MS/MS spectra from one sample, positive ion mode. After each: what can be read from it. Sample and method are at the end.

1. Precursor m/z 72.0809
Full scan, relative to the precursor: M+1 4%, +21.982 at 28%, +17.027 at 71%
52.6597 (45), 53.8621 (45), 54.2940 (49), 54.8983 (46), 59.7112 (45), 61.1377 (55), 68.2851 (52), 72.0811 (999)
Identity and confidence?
Composition C4H10N+; not identified further. Another ion of the same compound would help confirm this. Elutes at 8.7 min. Energy setting: 35.

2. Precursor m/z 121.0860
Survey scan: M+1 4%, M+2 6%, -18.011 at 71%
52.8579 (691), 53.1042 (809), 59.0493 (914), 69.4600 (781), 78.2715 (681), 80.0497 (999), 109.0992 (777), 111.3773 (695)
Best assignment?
Likely formula C5H12O3 ([M+H]+, ion C5H13O3+). Some main peaks are unassigned, so the spectrum may be mixed. Elutes at 8.7 min. Energy setting: 35.

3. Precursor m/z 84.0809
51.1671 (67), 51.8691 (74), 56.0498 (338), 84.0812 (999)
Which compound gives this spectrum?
Likely formula C5H9N ([M+H]+, ion C5H10N+). A better scan would help confirm this. Elutes at 8.7 min. Energy setting: 35.
Possible structures for C5H9N [M+H]+ (probability): 2-Methylbutyronitrile, CCC(C)C#N 0.29; 1-methyl-1-azaspiro[2.2]pentane, CN1CC12CC2 0.03; none of these 0.68
Peak formulas, by exact mass: m/z 56.0498 C3H6N+ loss of C2H4; m/z 84.0812 C5H10N+ precursor

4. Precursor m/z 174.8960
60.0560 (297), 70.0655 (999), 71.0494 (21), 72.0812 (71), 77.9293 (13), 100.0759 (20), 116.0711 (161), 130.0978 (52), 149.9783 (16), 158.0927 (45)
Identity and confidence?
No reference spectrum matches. No formula scored well. The spectrum may be mixed. Elutes at 8.7 min. Energy setting: 35.

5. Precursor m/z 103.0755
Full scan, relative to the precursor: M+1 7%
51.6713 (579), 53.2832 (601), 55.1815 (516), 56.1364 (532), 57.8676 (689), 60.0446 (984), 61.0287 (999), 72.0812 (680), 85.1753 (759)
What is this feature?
Composition C5H11O2+; not identified further. May be an in-source fragment. Some main peaks are unassigned, so the spectrum may be mixed. Elutes at 8.7 min. Energy setting: 35.

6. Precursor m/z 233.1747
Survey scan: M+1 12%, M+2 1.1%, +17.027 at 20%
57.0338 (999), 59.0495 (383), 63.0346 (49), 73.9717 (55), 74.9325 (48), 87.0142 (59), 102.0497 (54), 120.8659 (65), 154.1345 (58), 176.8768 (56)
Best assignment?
Composition C12H25O4+; not identified further. A better scan would help confirm this. Elutes at 8.7 min. Energy setting: 35.
Peak formulas, by exact mass: m/z 57.0338 C3H5O+; m/z 59.0495 C3H7O+

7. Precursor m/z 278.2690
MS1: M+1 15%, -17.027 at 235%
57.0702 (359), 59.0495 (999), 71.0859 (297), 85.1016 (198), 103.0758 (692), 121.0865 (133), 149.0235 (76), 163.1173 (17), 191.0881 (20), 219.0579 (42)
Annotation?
Tentatively 1-[2-(2-methoxyethoxy)ethoxy]decane, CCCCCCCCCCOCCOCCOC or a related isomer (C15H32O3, [M+NH4]+). Likely class: Organooxygen compounds. Elutes at 8.7 min. Energy setting: 35.
Possible structures for C15H32O3 [M+NH4]+ (probability): 1-[2-(2-methoxyethoxy)ethoxy]decane, CCCCCCCCCCOCCOCCOC 0.52; 2-(1-decoxypropan-2-yloxy)ethanol, CCCCCCCCCCOCC(C)OCCO 0.04; none of these 0.44
Peak formulas, by exact mass: m/z 57.0702 C4H9+; m/z 59.0495 C3H7O+; m/z 71.0859 C5H11+; m/z 85.1016 C6H13+; m/z 103.0758 C5H11O2+; m/z 121.0865 C5H13O3+

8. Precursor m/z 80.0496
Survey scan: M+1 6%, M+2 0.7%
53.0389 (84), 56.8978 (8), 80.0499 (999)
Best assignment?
Composition C5H6N+; not identified further. A better scan would help confirm this. Elutes at 8.7 min. Energy setting: 35.
Peak formulas, by exact mass: m/z 53.0389 C4H5+ loss of HCN; m/z 80.0499 C5H6N+ precursor

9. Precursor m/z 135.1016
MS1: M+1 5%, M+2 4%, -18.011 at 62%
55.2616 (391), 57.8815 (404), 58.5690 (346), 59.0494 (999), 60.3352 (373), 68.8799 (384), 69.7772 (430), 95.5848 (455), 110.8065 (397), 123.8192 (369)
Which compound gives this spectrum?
Composition C6H15O3+; not identified further. A better scan would help confirm this. Some main peaks are unassigned, so the spectrum may be mixed. Elutes at 8.7 min. Energy setting: 35.

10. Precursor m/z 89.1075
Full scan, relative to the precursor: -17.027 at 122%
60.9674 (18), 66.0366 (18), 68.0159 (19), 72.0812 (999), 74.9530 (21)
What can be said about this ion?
[M+H]+ of C4H12N2, probably Putrescine, NCCCCN. Likely class: Organonitrogen compounds. A better scan would help confirm this. Elutes at 8.7 min. Energy setting: 35.
Possible structures for C4H12N2 [M+H]+ (probability): Putrescine, NCCCCN 0.89; none of these 0.11
Peak formulas, by exact mass: m/z 72.0812 C4H10N+ loss of NH3

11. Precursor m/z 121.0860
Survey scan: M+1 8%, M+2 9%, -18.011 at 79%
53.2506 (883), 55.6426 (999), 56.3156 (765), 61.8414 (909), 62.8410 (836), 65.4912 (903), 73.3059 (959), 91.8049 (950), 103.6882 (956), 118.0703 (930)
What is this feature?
Composition C5H13O3+; not identified further. A better scan would help confirm this. Some main peaks are unassigned, so the spectrum may be mixed. Elutes at 8.7 min. Energy setting: 35.

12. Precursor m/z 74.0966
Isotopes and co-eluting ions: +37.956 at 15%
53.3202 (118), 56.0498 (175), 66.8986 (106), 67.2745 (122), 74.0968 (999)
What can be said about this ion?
Composition C4H12N+; not identified further. A better scan would help confirm this. Elutes at 8.8 min. Energy setting: 35.

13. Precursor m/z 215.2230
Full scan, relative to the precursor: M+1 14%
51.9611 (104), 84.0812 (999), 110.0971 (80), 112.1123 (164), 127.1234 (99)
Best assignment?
Likely formula C11H26N4 ([M+H]+, ion C11H27N4+). Likely class: Organonitrogen compounds. Elutes at 8.8 min. Energy setting: 35.
Possible structures for C11H26N4 [M+H]+ (probability): C=NCCCNCCCCNCCCN 0.30; 1,4,8,12-tetrazacyclopentadecane, C1CNCCCNCCNCCCNC1 0.07; 1,4,7,11-tetrazacyclopentadecane, C1CCNCCNCCNCCCNC1 0.05; none of these 0.58
Peak formulas, by exact mass: m/z 84.0812 C5H10N+; m/z 110.0971 C7H12N+; m/z 112.1123 C7H14N+; m/z 127.1234 C7H15N2+ loss of C4H12N2

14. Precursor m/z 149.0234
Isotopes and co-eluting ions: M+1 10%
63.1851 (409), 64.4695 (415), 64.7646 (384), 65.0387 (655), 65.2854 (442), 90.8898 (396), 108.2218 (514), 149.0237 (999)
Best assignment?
Composition C8H5O3+; not identified further. A better scan would help confirm this. Some main peaks are unassigned, so the spectrum may be mixed. Elutes at 8.8 min. Energy setting: 35.

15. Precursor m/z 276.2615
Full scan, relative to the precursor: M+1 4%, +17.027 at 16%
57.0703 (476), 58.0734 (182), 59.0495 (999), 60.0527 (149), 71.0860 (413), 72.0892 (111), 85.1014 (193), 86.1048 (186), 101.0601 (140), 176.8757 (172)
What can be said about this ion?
Likely formula C16H34O3 ([M+H]+, ion C16H35O3+). The selected precursor is its M+1 isotope peak. Elutes at 8.8 min. Energy setting: 35.

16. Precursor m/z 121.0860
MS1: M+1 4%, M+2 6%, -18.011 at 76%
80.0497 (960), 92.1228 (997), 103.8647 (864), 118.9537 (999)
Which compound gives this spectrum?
Likely formula C5H12O3 ([M+H]+, ion C5H13O3+). Some main peaks are unassigned, so the spectrum may be mixed. Elutes at 8.8 min. Energy setting: 35.

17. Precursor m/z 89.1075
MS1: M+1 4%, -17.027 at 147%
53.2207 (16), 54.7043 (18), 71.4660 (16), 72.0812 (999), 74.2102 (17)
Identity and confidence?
Likely formula C4H12N2 ([M+H]+, ion C4H13N2+). Likely class: Organonitrogen compounds. A better scan would help confirm this. Elutes at 8.8 min. Energy setting: 35.
Possible structures for C4H12N2 [M+H]+ (probability): Putrescine, NCCCCN 0.30; 1,1-Dimethylethylenediamine, CN(C)CCN 0.04; N-Ethylethylenediamine, CCNCCN 0.04; none of these 0.62
Peak formulas, by exact mass: m/z 72.0812 C4H10N+ loss of NH3

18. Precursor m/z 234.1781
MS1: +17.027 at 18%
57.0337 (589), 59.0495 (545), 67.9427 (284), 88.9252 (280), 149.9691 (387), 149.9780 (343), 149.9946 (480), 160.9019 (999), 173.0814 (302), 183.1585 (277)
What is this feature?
Best ion formula, uncertain: C12H25O4+. The selected precursor is its M+1 isotope peak. Elutes at 8.9 min. Energy setting: 35.

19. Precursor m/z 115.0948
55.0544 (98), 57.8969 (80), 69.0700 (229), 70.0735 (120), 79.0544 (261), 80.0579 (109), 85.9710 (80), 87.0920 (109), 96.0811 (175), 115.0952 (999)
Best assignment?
Tentatively Caprolactam, OC1=NCCCCC1 (C6H11NO, [M+H]+). The selected precursor is its M+1 isotope peak. The spectrum may be mixed. Elutes at 8.9 min. Energy setting: 35.

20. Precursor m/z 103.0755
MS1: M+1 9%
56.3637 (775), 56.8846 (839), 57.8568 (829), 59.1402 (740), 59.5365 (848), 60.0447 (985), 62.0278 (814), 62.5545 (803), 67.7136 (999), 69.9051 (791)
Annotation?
Likely formula C5H10O2 ([M+H]+, ion C5H11O2+). Some main peaks are unassigned, so the spectrum may be mixed. Elutes at 8.9 min. Energy setting: 35.

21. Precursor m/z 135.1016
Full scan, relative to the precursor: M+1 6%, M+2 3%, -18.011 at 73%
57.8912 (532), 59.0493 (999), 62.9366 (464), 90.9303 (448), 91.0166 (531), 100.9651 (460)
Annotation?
Likely formula C6H14O3 ([M+H]+, ion C6H15O3+). Some main peaks are unassigned, so the spectrum may be mixed. Elutes at 8.9 min. Energy setting: 35.

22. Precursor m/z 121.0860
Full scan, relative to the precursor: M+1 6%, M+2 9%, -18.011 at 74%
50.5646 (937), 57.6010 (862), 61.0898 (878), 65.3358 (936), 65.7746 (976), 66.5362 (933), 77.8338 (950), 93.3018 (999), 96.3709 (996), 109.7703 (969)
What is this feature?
Best ion formula, uncertain: C5H13O3+. A better scan would help confirm this. Some main peaks are unassigned, so the spectrum may be mixed. Elutes at 8.9 min. Energy setting: 35.

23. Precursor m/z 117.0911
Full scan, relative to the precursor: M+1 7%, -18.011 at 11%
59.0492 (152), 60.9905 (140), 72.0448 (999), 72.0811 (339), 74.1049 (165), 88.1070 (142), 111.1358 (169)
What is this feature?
Likely formula C6H12O2 ([M+H]+, ion C6H13O2+). Some main peaks are unassigned, so the spectrum may be mixed. Elutes at 8.9 min. Energy setting: 35.

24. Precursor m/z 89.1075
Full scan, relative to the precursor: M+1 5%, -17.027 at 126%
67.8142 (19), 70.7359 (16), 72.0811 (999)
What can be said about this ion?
Likely formula C4H12N2 ([M+H]+, ion C4H13N2+). Likely class: Organonitrogen compounds. A better scan would help confirm this. Elutes at 8.9 min. Energy setting: 35.
Possible structures for C4H12N2 [M+H]+ (probability): Putrescine, NCCCCN 0.33; 1,1-Dimethylethylenediamine, CN(C)CCN 0.04; N-Ethylethylenediamine, CCNCCN 0.04; none of these 0.59
Peak formulas, by exact mass: m/z 72.0811 C4H10N+ loss of NH3

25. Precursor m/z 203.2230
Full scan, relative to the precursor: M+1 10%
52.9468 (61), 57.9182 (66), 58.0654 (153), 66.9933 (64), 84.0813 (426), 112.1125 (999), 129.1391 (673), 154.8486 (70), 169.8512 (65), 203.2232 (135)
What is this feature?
Composition C10H27N4+; not identified further. Likely class: Organonitrogen compounds. A better scan would help confirm this. Elutes at 8.9 min. Energy setting: 35.
Peak formulas, by exact mass: m/z 58.0654 C3H8N+; m/z 84.0813 C5H10N+; m/z 129.1391 C7H17N2+ loss of C3H10N2; m/z 203.2232 C10H27N4+ precursor

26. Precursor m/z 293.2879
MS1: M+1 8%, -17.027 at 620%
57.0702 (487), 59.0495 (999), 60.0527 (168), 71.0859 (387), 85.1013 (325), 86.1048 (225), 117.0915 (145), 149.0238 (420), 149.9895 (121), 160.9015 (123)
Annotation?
Likely formula C16H34O3 ([M+NH4]+, ion C16H38NO3+). The selected precursor is its M+1 isotope peak. Elutes at 8.9 min. Energy setting: 35.

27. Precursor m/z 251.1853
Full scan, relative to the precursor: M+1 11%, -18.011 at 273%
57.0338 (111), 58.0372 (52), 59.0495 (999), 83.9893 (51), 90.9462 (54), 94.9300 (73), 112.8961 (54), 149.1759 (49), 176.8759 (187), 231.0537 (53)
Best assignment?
Tentatively Tetrapropylene glycol, CC(O)COC(C)COC(C)COC(C)CO (C12H26O5, [M+H]+). A better scan would help confirm this. Elutes at 9.0 min. Energy setting: 35.
Possible structures for C12H26O5 [M+H]+ (probability): Tetrapropylene glycol, CC(O)COC(C)COC(C)COC(C)CO 0.59; CC(O)COC(C)COCC(C)OCC(C)O 0.04; none of these 0.37
Peak formulas, by exact mass: m/z 57.0338 C3H5O+; m/z 59.0495 C3H7O+

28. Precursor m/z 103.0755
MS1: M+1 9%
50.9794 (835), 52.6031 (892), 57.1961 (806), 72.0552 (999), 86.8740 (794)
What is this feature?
Likely formula C5H10O2 ([M+H]+, ion C5H11O2+). Some main peaks are unassigned, so the spectrum may be mixed. Elutes at 9.0 min. Energy setting: 35.

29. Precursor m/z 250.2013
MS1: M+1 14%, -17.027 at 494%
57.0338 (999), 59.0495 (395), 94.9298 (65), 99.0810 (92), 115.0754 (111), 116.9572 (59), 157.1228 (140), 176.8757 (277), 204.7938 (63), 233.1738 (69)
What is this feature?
Best ion formula, uncertain: C12H28NO4+. Elutes at 9.0 min. Energy setting: 35.
Possible structures for C12H24O4 [M+NH4]+ (probability): C=CCOCC(C)OCC(C)OCC(C)O 0.31; 2-[2-(2-prop-2-enoxypropoxy)propoxy]propan-1-ol, C=CCOC(C)COC(C)COC(C)CO 0.05; none of these 0.64
Peak formulas, by exact mass: m/z 57.0338 C3H5O+; m/z 59.0495 C3H7O+; m/z 99.0810 C6H11O+; m/z 115.0754 C6H11O2+; m/z 157.1228 C9H17O2+ loss of C3H11NO2

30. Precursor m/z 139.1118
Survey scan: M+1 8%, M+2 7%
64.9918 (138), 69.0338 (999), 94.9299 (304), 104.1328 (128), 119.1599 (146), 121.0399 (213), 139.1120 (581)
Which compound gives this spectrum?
Likely formula C9H14O ([M+H]+, ion C9H15O+). Elutes at 9.0 min. Energy setting: 35.
Possible structures for C9H14O [M+H]+ (probability): Isophorone, CC1=CC(=O)CC(C)(C)C1 0.27; 2-pentylfuran, CCCCCc1ccco1 0.09; none of these 0.64
Peak formulas, by exact mass: m/z 69.0338 C4H5O+ loss of C5H10; m/z 139.1120 C9H15O+ precursor

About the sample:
Source: Vibrio cholerae
MS platform: Thermo Fusion Orbitrap
Method: hilic pos
Strain: N16961 background
Material: bacterial cells
Dataset: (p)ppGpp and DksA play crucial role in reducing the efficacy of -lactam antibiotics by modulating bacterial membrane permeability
